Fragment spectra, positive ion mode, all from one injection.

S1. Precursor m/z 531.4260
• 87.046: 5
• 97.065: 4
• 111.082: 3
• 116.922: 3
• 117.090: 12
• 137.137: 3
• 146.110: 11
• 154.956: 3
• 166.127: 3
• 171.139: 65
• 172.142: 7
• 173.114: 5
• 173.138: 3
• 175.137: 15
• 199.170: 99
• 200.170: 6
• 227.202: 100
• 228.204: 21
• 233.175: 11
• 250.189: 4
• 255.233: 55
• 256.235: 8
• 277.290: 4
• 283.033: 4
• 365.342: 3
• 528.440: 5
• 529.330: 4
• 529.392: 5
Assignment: Composition C30H59O7+; not identified further. This scan alone may not settle the call. Elutes at 8.8 min.

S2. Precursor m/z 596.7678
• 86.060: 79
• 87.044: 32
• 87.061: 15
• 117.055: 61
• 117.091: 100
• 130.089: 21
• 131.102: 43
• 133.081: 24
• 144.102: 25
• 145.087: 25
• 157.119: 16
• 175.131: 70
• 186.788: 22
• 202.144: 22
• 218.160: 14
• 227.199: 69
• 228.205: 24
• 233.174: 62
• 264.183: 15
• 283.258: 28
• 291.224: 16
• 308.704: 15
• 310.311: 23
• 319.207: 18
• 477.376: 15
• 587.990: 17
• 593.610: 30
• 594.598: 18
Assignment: Low-mass fragments fit 144.102 C7H14NO2+, 117.055 C5H9O3+, 87.044 C4H7O2+, 86.060 C4H8NO+. Formula: undetermined. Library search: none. Elutes at 8.9 min.

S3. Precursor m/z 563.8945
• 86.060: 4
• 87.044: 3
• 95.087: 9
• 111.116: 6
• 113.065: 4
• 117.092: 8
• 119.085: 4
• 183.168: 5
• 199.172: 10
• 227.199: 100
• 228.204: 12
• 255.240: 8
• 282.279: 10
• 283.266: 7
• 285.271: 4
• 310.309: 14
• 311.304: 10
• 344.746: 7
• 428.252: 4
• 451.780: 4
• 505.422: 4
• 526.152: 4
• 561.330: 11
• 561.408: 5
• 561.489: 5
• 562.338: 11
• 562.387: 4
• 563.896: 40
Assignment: Low-mass fragments fit 117.092 C6H13O2+, 111.116 C8H15+. Formula: undetermined. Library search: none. Elutes at 8.7 min.

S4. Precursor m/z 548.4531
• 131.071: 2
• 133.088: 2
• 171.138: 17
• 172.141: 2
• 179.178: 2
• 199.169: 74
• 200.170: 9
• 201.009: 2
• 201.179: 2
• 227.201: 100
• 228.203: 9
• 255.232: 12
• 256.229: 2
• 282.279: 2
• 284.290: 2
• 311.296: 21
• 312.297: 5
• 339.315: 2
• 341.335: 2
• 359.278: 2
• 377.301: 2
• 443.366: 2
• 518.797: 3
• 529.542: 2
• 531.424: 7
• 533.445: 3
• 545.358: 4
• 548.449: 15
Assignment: [M+NH4]+ of C30H58O7; a weak lead is CCCCCCCCCCCC(=O)OCCOCCOCCOCCOC(=O)CCCCCCCCC or something close to it. Likely class: Fatty Acyls. Elutes at 8.8 min.
Candidates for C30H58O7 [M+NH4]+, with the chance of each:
CCCCCCCCCCCC(=O)OCCOCCOCCOCCOC(=O)CCCCCCCCC, p=0.54
none of these, p=0.46
Assigned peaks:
171.138 C10H19O2+
199.169 C12H23O2+
227.201 C14H27O2+
255.232 C16H31O2+
531.424 C30H59O7+ (loss of NH3)
548.449 C30H62NO7+ (precursor)

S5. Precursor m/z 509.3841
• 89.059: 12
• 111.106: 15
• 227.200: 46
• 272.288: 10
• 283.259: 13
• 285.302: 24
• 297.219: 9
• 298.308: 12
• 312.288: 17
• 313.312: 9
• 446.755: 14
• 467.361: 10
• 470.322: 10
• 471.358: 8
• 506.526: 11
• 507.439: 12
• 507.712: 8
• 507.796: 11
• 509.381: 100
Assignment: Tentative composition C30H53O6+. Elutes at 8.9 min.

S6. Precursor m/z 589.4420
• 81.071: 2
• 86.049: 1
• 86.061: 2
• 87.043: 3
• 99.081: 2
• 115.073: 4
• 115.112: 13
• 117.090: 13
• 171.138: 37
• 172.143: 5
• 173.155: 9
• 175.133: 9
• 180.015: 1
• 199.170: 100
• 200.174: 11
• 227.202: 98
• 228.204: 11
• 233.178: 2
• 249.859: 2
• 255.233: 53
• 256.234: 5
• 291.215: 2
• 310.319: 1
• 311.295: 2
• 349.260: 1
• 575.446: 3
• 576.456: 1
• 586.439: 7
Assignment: Tentative composition C36H61O6+. This scan alone may not settle the call. Elutes at 8.7 min.
Assigned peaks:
115.112 C7H15O+
117.090 C6H13O2+
171.138 C10H19O2+
175.133 C9H19O3+
199.170 C12H23O2+
255.233 C16H31O2+

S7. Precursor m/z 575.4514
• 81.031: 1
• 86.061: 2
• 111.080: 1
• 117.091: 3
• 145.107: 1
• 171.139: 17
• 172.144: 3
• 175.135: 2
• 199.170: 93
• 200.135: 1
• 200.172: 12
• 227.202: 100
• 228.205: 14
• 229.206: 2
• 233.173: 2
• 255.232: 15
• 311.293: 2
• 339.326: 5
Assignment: Composition C32H63O8+; not identified further. This scan alone may not settle the call. Elutes at 8.7 min.

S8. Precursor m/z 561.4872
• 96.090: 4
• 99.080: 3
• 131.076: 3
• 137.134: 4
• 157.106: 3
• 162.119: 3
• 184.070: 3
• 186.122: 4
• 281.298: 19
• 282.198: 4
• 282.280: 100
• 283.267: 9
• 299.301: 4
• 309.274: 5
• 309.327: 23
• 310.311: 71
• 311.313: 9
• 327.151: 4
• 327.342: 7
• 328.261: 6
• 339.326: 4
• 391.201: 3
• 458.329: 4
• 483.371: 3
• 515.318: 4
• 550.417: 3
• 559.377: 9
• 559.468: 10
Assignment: Tentative composition C36H65O4+. This scan alone may not settle the call. Some main peaks are unassigned, so the spectrum may be mixed. Elutes at 9.0 min.

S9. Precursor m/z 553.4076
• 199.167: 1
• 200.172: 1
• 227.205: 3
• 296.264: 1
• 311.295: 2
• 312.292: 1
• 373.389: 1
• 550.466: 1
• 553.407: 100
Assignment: Composition C30H58NaO7+; not identified further. This ion alone may not settle the call. Elutes at 8.8 min.

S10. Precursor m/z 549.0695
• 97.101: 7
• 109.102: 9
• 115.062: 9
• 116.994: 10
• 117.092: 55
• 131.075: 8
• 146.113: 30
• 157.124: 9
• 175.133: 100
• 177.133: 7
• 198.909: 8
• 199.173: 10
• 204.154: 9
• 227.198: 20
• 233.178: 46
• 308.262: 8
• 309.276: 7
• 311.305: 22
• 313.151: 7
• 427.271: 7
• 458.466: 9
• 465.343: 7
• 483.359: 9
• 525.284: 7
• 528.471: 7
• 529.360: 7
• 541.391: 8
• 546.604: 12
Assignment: Low-mass fragments fit 117.092 C6H13O2+, 109.102 C8H13+, 97.101 C7H13+. Formula: undetermined. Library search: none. Elutes at 9.0 min.

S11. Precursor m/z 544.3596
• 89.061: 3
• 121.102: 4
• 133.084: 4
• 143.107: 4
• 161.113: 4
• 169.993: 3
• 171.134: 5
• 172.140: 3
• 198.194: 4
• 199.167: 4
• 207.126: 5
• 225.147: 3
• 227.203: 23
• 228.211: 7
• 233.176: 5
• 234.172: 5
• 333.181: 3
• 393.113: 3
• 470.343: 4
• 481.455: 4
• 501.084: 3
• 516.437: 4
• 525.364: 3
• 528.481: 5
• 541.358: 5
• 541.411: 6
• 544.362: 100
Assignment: Low-mass fragments fit 143.107 C8H15O2+, 121.102 C9H13+. Formula: undetermined. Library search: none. Elutes at 8.7 min.

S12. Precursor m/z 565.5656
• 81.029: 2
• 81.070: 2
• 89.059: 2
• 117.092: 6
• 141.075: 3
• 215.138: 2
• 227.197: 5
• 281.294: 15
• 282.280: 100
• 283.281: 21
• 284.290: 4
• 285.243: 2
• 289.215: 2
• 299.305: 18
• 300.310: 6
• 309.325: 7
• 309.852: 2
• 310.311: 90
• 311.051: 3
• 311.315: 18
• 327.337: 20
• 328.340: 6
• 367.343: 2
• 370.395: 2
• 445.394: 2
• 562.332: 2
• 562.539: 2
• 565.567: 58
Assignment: Composition C36H73N2O2+; not identified further. This scan alone may not settle the call. Elutes at 8.9 min.
Assigned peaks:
281.294 C18H37N2+
299.305 C18H39N2O+
309.325 C20H41N2+
310.311 C20H40NO+
327.337 C20H43N2O+
565.567 C36H73N2O2+ (precursor)

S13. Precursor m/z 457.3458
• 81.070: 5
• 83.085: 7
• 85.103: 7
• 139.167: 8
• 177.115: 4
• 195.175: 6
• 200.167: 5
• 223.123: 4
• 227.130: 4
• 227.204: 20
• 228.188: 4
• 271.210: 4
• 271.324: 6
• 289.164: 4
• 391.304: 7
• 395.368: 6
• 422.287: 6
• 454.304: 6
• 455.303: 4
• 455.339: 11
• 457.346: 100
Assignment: Low-mass fragments fit 83.085 C6H11+, 81.070 C6H9+. Formula: undetermined. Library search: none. Elutes at 8.8 min.

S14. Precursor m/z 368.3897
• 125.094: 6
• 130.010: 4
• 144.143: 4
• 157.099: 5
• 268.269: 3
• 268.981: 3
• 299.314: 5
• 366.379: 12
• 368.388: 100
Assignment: Tentative composition C24H50NO+. This scan alone may not settle the call. Elutes at 8.9 min.

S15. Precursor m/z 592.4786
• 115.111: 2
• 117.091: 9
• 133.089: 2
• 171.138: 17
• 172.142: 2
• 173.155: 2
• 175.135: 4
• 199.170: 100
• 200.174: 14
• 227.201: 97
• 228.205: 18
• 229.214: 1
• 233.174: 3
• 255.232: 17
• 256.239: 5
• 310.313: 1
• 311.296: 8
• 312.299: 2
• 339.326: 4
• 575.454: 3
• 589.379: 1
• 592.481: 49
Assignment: Tentative composition C32H66NO8+. This ion alone may not settle the call. Elutes at 8.7 min.
Assigned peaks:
117.091 C6H13O2+
171.138 C10H19O2+
199.170 C12H23O2+
227.201 C14H27O2+
255.232 C16H31O2+
339.326 C22H43O2+
592.481 C32H66NO8+ (precursor)

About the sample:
Species: Homo sapiens
Acquired on: maXis
Study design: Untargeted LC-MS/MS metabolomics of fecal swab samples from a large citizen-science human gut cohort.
Material: feces
Clinical group: healthy
Extract: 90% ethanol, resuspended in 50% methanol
Title: AmericanGut3K dataset
Accession: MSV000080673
